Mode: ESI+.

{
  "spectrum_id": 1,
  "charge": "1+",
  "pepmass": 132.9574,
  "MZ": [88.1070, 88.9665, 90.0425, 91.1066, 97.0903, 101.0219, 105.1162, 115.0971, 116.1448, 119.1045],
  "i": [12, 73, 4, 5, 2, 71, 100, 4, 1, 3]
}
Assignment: Reads as inorganic or metal-containing ion. This scan alone may not settle the call. (p = 0.72). Elutes at 10.6 min.

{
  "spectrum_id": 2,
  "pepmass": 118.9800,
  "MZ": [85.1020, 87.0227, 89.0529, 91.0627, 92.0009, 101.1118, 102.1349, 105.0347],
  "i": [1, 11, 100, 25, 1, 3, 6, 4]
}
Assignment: Reads as inorganic or metal-containing ion. This scan alone may not settle the call. (p = 0.78). Elutes at 10.5 min.

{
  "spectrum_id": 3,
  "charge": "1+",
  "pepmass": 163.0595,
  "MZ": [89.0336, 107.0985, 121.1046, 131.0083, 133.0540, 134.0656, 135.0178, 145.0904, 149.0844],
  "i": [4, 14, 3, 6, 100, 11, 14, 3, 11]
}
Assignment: Tentative composition C6H11O5+. This scan alone may not settle the call. Some main peaks are unassigned, so the spectrum may be mixed. Elutes at 10.6 min.

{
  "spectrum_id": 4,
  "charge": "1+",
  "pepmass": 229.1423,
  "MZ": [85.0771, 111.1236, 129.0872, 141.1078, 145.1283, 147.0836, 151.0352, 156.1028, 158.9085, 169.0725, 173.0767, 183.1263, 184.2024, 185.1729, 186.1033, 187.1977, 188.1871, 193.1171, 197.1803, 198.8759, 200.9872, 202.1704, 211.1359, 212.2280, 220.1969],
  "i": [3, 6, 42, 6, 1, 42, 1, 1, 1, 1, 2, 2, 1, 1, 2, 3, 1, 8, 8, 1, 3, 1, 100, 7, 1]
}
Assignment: Likely formula C12H20O4 ([M+H]+, ion C12H21O4+). Some main peaks are unassigned, so the spectrum may be mixed. Elutes at 10.6 min.

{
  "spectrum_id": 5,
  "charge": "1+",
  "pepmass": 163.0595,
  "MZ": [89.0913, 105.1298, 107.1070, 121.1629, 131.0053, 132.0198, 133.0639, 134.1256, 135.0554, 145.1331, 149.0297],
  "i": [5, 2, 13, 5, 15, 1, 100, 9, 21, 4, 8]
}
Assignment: Tentative composition C6H11O5+. This scan alone may not settle the call. Some main peaks are unassigned, so the spectrum may be mixed. Elutes at 10.5 min.

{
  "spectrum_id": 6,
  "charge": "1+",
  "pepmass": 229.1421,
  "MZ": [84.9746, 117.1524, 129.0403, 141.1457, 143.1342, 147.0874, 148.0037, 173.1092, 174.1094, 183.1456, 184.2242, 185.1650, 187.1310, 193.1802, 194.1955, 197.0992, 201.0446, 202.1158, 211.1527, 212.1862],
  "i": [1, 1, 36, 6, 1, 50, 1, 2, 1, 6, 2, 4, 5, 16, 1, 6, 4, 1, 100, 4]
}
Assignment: Tentative composition C12H21O4+. This scan alone may not settle the call. Some main peaks are unassigned, so the spectrum may be mixed. Elutes at 10.5 min.

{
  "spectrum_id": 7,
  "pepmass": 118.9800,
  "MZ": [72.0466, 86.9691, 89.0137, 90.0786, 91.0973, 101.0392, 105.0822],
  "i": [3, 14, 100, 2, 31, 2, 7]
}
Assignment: Reads as inorganic or metal-containing ion. This scan alone may not settle the call. (p = 0.78). Elutes at 10.6 min.

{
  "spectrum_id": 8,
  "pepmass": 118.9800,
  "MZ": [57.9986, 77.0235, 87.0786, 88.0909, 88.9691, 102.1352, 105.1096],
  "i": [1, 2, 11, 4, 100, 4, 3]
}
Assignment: Reads as inorganic or metal-containing ion. This scan alone may not settle the call. (p = 0.78). Elutes at 10.5 min.

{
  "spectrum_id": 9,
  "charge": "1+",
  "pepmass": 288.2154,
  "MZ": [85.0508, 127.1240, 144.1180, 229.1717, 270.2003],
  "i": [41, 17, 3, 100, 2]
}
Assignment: Tentative composition C15H30NO4+. This scan alone may not settle the call. Some main peaks are unassigned, so the spectrum may be mixed. Elutes at 10.5 min.

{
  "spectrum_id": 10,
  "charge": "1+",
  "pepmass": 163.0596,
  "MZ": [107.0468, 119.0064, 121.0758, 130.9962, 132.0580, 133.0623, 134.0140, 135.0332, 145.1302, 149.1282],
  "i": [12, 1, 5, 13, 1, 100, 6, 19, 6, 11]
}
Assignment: Tentative composition C6H11O5+. This scan alone may not settle the call. Some main peaks are unassigned, so the spectrum may be mixed. Elutes at 10.6 min.

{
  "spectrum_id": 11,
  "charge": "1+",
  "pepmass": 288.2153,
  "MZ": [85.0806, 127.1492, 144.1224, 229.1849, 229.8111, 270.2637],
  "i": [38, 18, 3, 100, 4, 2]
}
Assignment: Tentative composition C15H30NO4+. This scan alone may not settle the call. Some main peaks are unassigned, so the spectrum may be mixed. Elutes at 10.5 min.

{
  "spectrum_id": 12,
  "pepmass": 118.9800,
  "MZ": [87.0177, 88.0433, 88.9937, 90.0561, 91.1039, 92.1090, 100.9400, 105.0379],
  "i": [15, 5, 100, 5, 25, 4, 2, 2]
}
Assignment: Reads as inorganic or metal-containing ion. This scan alone may not settle the call. (p = 0.78). Elutes at 10.6 min.

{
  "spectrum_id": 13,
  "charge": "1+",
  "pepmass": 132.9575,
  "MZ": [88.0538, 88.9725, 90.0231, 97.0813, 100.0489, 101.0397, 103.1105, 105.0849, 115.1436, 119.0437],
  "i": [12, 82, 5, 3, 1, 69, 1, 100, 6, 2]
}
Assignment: Reads as inorganic or metal-containing ion. This scan alone may not settle the call. (p = 0.76). Elutes at 10.6 min.

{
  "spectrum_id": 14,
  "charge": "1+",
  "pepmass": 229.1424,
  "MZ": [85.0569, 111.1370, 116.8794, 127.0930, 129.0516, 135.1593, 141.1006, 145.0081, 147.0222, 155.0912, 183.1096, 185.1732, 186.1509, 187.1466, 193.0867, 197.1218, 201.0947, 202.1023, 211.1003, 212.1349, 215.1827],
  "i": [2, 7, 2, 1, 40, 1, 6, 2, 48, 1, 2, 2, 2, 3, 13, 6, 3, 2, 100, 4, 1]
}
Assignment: Tentative composition C12H21O4+. This scan alone may not settle the call. Some main peaks are unassigned, so the spectrum may be mixed. Elutes at 10.5 min.

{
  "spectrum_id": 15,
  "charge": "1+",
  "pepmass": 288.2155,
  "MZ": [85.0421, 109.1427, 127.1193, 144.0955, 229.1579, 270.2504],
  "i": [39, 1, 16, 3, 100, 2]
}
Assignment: Tentative composition C15H30NO4+. This scan alone may not settle the call. Some main peaks are unassigned, so the spectrum may be mixed. Elutes at 10.6 min.

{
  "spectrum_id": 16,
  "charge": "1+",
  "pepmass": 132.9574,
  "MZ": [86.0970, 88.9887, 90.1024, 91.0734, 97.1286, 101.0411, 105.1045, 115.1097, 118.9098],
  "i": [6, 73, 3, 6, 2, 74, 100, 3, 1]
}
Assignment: Reads as inorganic or metal-containing ion. This scan alone may not settle the call. (p = 0.71). Elutes at 10.5 min.

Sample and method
Organism or sample type: Homo sapiens
MS platform: LTQ Orbitrap Velos (Thermo Scientific)
Material: maternal plasma
Project: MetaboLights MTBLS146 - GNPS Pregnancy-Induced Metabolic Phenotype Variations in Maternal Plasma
Keywords: Homo sapiens
Repository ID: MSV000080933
